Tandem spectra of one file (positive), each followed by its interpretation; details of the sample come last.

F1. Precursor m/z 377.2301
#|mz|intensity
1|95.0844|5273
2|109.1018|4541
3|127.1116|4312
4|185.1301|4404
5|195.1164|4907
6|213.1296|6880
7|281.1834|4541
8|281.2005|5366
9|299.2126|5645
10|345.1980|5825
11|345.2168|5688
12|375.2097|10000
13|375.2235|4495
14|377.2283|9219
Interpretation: By mass alone: 109.1018 C8H13+. Retention time: 8.1 min.

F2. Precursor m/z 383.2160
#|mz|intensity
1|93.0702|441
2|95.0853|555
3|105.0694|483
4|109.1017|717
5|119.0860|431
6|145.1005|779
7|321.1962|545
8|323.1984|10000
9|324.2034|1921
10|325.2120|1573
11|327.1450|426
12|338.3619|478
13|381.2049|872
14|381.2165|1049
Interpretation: By mass alone: 145.1005 C11H13+, 109.1017 C8H13+, 95.0853 C7H11+. Retention time: 9.9 min.

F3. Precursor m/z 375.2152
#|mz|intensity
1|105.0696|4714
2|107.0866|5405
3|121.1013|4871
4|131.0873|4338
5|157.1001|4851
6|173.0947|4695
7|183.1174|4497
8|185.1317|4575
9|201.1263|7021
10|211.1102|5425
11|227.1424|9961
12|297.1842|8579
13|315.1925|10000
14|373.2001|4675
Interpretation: The ion is C22H31O5+. Retention time: 8.7 min.
Annotated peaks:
  297.1842 C20H25O2+ loss of C2H6O3
  227.1424 C16H19O+ loss of C6H12O4
  201.1263 C14H17O+ loss of C8H14O4
  185.1317 C14H17+ loss of C8H14O5
  183.1174 C14H15+ loss of C8H16O5
  121.1013 C9H13+
  105.0696 C8H9+

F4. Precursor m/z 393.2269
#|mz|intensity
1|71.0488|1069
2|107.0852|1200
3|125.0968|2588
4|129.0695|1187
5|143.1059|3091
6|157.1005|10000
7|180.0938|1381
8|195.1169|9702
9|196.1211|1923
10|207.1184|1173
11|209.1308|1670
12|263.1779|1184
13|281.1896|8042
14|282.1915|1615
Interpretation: Ion C22H33O6+, likely [M+H]+ of C22H32O6; structure open. Retention time: 8.6 min.
Annotated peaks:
  281.1896 C20H25O+ loss of C2H8O5
  263.1779 C20H23+ loss of C2H10O6
  195.1169 C15H15+ loss of C7H18O6
  180.0938 C14H12+•
  157.1005 C12H13+
  143.1059 C8H15O2+
  129.0695 C10H9+
  125.0968 C8H13O+
  107.0852 C8H11+
  71.0488 C4H7O+

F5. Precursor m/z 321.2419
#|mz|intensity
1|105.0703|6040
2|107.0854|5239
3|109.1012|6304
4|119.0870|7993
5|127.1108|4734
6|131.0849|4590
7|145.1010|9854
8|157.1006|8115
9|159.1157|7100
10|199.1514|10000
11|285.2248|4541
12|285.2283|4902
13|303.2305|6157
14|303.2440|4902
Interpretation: The ion is C20H33O3+. Retention time: 8.2 min.

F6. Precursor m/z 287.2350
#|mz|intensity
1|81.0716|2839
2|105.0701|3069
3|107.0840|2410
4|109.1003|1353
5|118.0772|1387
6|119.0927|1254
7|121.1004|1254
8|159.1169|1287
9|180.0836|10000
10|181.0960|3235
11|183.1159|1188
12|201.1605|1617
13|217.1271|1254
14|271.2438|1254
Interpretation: By mass alone: 121.1004 C9H13+, 109.1003 C8H13+. Retention time: 11.6 min.

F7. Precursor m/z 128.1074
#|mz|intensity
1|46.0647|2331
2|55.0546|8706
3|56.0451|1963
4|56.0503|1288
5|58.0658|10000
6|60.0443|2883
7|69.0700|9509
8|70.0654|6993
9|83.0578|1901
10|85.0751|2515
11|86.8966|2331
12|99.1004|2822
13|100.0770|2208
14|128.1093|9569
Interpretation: Ion C7H14NO+, likely [M+H]+ of C7H13NO; structure open. Retention time: 16.0 min.
Annotated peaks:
  70.0654 C4H8N+ loss of C3H6O
  69.0700 C5H9+ loss of C2H5NO
  60.0443 C2H6NO+ loss of C5H8
  58.0658 C3H8N+ loss of C4H6O
  56.0503 C3H6N+ loss of C4H8O
  55.0546 C4H7+ loss of C3H7NO
  46.0647 C2H8N+ loss of C5H6O

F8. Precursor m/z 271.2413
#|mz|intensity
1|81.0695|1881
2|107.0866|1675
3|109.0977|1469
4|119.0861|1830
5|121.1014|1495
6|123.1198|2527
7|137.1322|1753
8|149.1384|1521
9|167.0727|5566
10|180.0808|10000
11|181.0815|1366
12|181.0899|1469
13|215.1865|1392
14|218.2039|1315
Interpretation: Ion formula probably C20H31+. Much of the strong signal is not assigned to this ion. Retention time: 12.7 min.

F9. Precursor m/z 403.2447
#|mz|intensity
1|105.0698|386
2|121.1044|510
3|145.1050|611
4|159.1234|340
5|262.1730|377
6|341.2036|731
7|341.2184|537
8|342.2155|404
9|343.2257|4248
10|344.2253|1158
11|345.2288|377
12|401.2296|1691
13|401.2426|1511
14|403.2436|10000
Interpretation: Ion C22H36NaO5+, likely [M+Na]+ of C22H36O5; structure open. Retention time: 8.5 min.

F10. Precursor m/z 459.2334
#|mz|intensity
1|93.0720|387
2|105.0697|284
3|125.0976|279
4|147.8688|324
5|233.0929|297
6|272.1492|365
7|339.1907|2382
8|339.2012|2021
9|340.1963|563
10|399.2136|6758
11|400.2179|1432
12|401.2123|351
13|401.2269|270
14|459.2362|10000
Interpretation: Ion C24H36NaO7+, likely [M+Na]+ of C24H36O7; structure open. Retention time: 8.1 min.
Annotated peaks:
  459.2362 precursor
  399.2136 C22H32NaO5+ loss of C2H4O2
  105.0697 C8H9+

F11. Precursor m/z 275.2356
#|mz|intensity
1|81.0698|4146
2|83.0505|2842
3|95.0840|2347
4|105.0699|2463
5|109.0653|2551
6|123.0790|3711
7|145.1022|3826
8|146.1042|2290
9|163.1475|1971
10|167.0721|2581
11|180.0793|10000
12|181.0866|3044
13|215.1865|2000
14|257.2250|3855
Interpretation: The ion is C19H31O+. Much of the strong signal is not assigned to this ion. Retention time: 10.5 min.

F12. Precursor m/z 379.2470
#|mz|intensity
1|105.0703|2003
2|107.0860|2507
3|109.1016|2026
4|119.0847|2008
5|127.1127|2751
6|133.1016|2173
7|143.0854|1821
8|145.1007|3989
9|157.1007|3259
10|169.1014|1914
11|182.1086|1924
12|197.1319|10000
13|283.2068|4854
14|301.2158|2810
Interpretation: Ion C22H35O5+, likely [M+H]+ of C22H34O5; structure open. Retention time: 8.8 min.
Annotated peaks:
  301.2158 C20H29O2+ loss of C2H6O3
  283.2068 C20H27O+ loss of C2H8O4
  197.1319 C15H17+ loss of C7H18O5
  182.1086 C14H14+•
  169.1014 C13H13+
  157.1007 C12H13+
  145.1007 C11H13+
  143.0854 C11H11+
  133.1016 C10H13+
  127.1127 C8H15O+
  119.0847 C9H11+
  109.1016 C8H13+
  107.0860 C8H11+
  105.0703 C8H9+

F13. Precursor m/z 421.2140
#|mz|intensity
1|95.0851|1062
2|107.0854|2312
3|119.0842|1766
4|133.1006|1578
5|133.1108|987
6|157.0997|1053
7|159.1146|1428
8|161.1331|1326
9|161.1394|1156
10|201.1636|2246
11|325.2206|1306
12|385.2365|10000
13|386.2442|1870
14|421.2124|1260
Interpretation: Neutral losses: HCl to 385.2365. By mass alone: 161.1394 C6H17N4O+, 161.1331 C12H17+, 133.1006 C10H13+, 107.0854 C8H11+, 95.0851 C7H11+. Retention time: 9.6 min.

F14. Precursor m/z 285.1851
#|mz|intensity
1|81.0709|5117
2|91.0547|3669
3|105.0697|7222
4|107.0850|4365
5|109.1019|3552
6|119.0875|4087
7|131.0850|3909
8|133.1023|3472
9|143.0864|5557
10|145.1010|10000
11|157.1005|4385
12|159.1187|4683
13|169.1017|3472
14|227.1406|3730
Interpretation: Ion formula probably C19H25O2+. Retention time: 8.4 min.
Annotated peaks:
  169.1017 C13H13+ loss of C6H12O2
  157.1005 C12H13+ loss of C7H12O2
  145.1010 C11H13+ loss of C8H12O2
  143.0864 C11H11+ loss of C8H14O2
  131.0850 C10H11+ loss of C9H14O2
  109.1019 C8H13+ loss of C11H12O2
  107.0850 C8H11+ loss of C11H14O2
  105.0697 C8H9+ loss of C11H16O2
  91.0547 C7H7+ loss of C12H18O2

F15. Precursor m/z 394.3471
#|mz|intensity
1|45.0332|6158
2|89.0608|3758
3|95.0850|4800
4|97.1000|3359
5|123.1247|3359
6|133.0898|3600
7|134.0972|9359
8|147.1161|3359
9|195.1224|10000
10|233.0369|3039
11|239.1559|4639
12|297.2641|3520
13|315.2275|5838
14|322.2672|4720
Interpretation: By mass alone: 147.1161 C11H15+, 134.0972 C9H12N+, 95.0850 C7H11+, 45.0332 C2H5O+. Retention time: 12.2 min.

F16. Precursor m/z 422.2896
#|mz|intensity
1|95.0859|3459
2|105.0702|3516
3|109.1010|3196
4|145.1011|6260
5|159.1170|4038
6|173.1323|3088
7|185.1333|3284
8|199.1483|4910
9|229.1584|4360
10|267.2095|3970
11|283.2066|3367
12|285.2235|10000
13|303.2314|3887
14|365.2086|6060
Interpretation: Ion C24H40NO5+, likely [M+NH4]+ of C24H36O5; structure open. Retention time: 10.1 min.
Annotated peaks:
  303.2314 C20H31O2+ loss of C4H9NO3
  229.1584 C16H21O+ loss of C8H19NO4
  199.1483 C15H19+
  185.1333 C14H17+
  173.1323 C13H17+
  159.1170 C12H15+
  145.1011 C11H13+
  109.1010 C8H13+
  105.0702 C8H9+
  95.0859 C7H11+

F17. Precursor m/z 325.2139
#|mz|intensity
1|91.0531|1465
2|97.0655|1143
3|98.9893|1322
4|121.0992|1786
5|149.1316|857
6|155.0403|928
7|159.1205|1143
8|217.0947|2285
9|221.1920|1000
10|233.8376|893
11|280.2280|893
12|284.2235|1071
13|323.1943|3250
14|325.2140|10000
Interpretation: By mass alone: 149.1316 C11H17+, 97.0655 C6H9O+. Retention time: 10.5 min.

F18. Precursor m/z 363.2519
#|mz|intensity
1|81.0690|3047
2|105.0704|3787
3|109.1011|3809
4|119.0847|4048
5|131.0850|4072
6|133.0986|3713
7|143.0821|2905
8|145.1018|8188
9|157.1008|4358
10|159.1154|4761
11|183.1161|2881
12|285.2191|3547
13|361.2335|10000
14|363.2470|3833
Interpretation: The ion is C22H35O4+. Retention time: 8.6 min.

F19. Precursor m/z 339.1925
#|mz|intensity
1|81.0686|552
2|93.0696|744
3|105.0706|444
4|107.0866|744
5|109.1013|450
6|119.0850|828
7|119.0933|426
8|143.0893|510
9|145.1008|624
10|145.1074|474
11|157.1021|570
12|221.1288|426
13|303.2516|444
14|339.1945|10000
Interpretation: Ion formula probably C20H28NaO3+. Retention time: 9.6 min.

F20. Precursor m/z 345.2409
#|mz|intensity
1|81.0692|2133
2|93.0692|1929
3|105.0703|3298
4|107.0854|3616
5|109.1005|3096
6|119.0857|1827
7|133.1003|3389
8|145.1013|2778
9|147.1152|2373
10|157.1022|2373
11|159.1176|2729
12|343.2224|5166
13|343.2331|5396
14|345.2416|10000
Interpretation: The ion is C22H33O3+. Retention time: 9.2 min.
Annotated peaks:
  345.2416 precursor
  159.1176 C12H15+ loss of C10H18O3
  145.1013 C11H13+
  133.1003 C10H13+
  119.0857 C9H11+
  109.1005 C8H13+
  107.0854 C8H11+
  105.0703 C8H9+
  93.0692 C7H9+
  81.0692 C6H9+

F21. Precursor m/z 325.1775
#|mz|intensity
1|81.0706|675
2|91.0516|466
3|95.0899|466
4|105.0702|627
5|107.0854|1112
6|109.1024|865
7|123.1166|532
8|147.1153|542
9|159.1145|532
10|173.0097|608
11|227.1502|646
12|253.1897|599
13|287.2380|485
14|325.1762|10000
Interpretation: Ion formula probably C19H26NaO3+. Retention time: 8.4 min.

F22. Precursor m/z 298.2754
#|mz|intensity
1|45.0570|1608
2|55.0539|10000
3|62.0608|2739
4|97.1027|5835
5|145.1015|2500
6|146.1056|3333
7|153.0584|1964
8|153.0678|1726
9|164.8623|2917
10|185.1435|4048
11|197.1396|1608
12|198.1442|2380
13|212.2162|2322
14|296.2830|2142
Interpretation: By mass alone: 62.0608 C2H8NO+, 55.0539 C4H7+. Retention time: 11.1 min.

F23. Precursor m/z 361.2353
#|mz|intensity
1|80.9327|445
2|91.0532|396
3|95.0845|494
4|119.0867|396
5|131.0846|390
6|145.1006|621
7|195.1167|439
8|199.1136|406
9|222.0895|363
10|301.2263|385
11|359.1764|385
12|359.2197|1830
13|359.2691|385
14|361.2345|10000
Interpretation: By mass alone: 145.1006 C11H13+, 131.0846 C10H11+. Retention time: 8.2 min.

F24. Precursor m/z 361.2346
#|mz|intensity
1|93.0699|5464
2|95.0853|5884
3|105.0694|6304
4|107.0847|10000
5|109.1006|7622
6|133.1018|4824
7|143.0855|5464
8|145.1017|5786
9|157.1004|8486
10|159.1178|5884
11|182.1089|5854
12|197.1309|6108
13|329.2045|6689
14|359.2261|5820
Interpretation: Ion formula probably C20H34NaO4+. Retention time: 8.8 min.
Annotated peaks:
  182.1089 C14H14+•
  157.1004 C12H13+
  145.1017 C11H13+
  143.0855 C11H11+
  133.1018 C10H13+
  109.1006 C8H13+
  107.0847 C8H11+
  105.0694 C8H9+
  95.0853 C7H11+
  93.0699 C7H9+

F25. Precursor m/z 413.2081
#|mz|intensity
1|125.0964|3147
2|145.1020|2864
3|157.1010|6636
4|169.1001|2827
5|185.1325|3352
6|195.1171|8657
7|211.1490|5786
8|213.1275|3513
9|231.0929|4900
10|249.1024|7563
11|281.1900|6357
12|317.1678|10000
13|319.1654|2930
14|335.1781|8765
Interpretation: By mass alone: 157.1010 C12H13+, 145.1020 C11H13+, 125.0964 C8H13O+. Retention time: 8.9 min.

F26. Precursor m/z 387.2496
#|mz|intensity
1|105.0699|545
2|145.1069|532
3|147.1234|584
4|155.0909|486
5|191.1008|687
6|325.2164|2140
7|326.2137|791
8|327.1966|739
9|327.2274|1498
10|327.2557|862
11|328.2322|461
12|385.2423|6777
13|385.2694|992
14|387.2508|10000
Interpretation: Ion formula probably C22H36NaO4+. Retention time: 9.5 min.

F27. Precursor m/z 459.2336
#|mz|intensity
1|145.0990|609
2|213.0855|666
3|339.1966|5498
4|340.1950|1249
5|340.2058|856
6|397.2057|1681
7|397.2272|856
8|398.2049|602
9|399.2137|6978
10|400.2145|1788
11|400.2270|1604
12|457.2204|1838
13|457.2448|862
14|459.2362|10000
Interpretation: Ion formula probably C24H36NaO7+. Retention time: 8.7 min.
Annotated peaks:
  459.2362 precursor
  399.2137 C22H32NaO5+ loss of C2H4O2
  339.1966 C22H27O3+ loss of C2H9NaO4

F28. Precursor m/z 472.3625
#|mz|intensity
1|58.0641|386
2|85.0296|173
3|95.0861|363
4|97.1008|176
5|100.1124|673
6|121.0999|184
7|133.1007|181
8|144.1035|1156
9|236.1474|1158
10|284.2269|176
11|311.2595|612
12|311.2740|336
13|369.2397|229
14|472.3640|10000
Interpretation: Ion formula probably C26H50NO6+. Retention time: 9.0 min.

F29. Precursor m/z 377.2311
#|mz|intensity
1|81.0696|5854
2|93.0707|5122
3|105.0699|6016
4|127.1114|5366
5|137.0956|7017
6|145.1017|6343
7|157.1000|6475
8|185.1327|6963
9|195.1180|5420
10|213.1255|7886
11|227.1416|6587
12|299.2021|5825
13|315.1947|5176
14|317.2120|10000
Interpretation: Ion C22H33O5+, likely [M+H]+ of C22H32O5; structure open. Retention time: 8.7 min.
Annotated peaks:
  317.2120 C20H29O3+ loss of C2H4O2
  315.1947 C20H27O3+ loss of C2H6O2
  299.2021 C20H27O2+ loss of C2H6O3
  185.1327 C14H17+ loss of C8H16O5
  145.1017 C11H13+
  137.0956 C9H13O+
  127.1114 C8H15O+
  105.0699 C8H9+
  93.0707 C7H9+
  81.0696 C6H9+

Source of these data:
Organism: Dictyotales
Mass spectrometer: UHPLC-ESI-MS qTof
Preparation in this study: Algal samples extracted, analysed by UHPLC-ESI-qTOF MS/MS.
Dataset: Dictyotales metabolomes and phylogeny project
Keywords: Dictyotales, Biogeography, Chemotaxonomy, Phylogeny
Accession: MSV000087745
